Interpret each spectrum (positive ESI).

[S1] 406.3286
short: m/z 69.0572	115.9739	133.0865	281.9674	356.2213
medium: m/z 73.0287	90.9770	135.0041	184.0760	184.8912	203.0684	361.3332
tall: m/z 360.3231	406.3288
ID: [M+H]+ of C25H43NO3; a weak lead is 2-(hexadecylamino)-3-(4-hydroxyphenyl)propanoic acid, CCCCCCCCCCCCCCCCNC(Cc1ccc(O)cc1)C(=O)O or something close to it. A better scan would help confirm this. tR 431 s.
Structure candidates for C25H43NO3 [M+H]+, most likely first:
  2-(hexadecylamino)-3-(4-hydroxyphenyl)propanoic acid, CCCCCCCCCCCCCCCCNC(Cc1ccc(O)cc1)C(=O)O, p=0.51
  2-amino-3-(4-hexadecoxyphenyl)propanoic acid, CCCCCCCCCCCCCCCCOc1ccc(CC(N)C(=O)O)cc1, p=0.03
  other, p=0.46
Peak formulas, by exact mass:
  406.3288 C25H44NO3+ precursor
  360.3231 C24H42NO+ (loss of CH2O2)
  73.0287 C3H5O2+

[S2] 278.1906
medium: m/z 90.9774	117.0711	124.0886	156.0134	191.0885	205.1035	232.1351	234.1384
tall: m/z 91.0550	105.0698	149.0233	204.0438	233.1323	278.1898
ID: The ion is C20H24N+. tR 437 s.

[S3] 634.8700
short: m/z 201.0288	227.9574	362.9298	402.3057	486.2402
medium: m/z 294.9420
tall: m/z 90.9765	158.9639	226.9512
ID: Reads as inorganic or metal-containing ion. tR 435 s.

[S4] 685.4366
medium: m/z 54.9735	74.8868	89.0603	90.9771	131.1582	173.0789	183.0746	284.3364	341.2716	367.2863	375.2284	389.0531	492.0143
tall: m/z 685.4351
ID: The ion is C42H63NaO4P+. This ion alone may not settle the call. tR 434 s.

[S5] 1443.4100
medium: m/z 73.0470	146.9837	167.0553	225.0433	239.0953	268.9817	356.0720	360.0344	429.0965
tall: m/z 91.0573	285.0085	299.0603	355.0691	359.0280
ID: Reads as siloxane background ion. tR 436 s.

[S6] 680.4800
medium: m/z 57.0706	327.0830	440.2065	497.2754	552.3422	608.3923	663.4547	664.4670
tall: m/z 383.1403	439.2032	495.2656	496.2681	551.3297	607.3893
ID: Likely Tris(2,4-di-tert-butylphenyl)phosphate, CC(C)(C)c1ccc(OP(=O)(Oc2ccc(C(C)(C)C)cc2C(C)(C)C)Oc2ccc(C(C)(C)C)cc2C(C)(C)C)c(C(C)(C)C)c1 (C42H63O4P, [M+NH4]+). Class: Organic phosphoric acids and derivatives. tR 434 s.
Structure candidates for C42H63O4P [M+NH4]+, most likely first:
  Tris(2,4-di-tert-butylphenyl)phosphate, CC(C)(C)c1ccc(OP(=O)(Oc2ccc(C(C)(C)C)cc2C(C)(C)C)Oc2ccc(C(C)(C)C)cc2C(C)(C)C)c(C(C)(C)C)c1, p=0.84
  other, p=0.16
Peak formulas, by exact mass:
  663.4547 C42H64O4P+ (loss of NH3)
  607.3893 C38H56O4P+ (loss of C4H11N)
  551.3297 C34H48O4P+
  495.2656 C30H40O4P+
  439.2032 C26H32O4P+
  383.1403 C22H24O4P+
  57.0706 C4H9+ (piece *C(C)(C)C)

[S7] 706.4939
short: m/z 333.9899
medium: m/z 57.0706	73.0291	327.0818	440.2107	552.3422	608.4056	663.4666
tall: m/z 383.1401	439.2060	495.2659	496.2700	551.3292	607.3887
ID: Unassigned. tR 435 s.

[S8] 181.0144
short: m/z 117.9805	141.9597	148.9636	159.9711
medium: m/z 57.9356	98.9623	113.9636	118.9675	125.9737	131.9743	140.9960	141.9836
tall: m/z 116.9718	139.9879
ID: Reads as inorganic or metal-containing ion. tR 438 s.

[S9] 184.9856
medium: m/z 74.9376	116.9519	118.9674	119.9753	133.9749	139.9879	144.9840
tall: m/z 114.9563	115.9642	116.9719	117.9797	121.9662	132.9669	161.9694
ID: Reads as inorganic or metal-containing ion. tR 434 s.

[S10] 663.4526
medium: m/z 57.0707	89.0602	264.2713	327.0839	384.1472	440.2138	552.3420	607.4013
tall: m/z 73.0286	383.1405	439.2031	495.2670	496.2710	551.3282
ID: The ion is C42H64O4P+. A better scan would help confirm this. tR 437 s.
Peak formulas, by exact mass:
  551.3282 C34H48O4P+
  495.2670 C30H40O4P+
  439.2031 C26H32O4P+
  383.1405 C22H24O4P+
  57.0707 C4H9+

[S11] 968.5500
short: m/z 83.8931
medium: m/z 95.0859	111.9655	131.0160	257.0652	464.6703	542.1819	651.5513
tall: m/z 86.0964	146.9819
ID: Unknown. tR 430 s.

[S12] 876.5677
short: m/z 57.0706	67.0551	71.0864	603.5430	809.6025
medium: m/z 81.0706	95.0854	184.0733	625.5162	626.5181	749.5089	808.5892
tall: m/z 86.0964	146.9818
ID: Unassigned. tR 431 s.

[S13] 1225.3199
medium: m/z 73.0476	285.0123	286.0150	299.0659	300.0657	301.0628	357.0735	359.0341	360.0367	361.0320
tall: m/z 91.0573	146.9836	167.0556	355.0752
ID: No annotation. tR 437 s.

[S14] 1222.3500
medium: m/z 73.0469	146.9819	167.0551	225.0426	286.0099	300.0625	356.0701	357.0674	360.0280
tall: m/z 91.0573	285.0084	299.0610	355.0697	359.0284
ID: Reads as siloxane background ion. tR 435 s.

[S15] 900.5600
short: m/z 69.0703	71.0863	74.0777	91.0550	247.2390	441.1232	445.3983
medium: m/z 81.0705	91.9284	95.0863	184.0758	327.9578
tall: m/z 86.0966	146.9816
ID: Not annotated. tR 436 s.

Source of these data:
Mass spectrometer: Q Exactive
Run type: blank
Method: C18 RP-UHPLC, positive mode, Q Exactive
Dataset: ONR HumanStudy
Tags: Sleep
Repository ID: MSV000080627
